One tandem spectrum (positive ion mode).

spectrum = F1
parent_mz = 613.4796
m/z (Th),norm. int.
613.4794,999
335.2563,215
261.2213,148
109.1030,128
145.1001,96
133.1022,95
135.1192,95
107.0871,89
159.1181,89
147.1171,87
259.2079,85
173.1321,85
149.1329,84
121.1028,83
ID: C39H65O5+; most likely C39H64O5 as [M+H]+. No structure assigned. tR 3.8 min. CE 20.
Peak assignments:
- 613.4794: C39H65O5+ precursor
- 335.2563: C21H35O3+
- 261.2213: C18H29O+
- 259.2079: C18H27O+
- 173.1321: C13H17+
- 159.1181: C12H15+
- 149.1329: C11H17+
- 147.1171: C11H15+
- 145.1001: C11H13+
- 133.1022: C10H13+
- 107.0871: C8H11+

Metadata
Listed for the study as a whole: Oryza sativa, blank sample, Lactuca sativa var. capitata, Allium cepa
Acquired on: Waters Xevo G2 Q-Tof
Run details: growth med: soil (promix and vermiculite); organism: Stevia rebaudiana; tissue: leaf, stem
Title: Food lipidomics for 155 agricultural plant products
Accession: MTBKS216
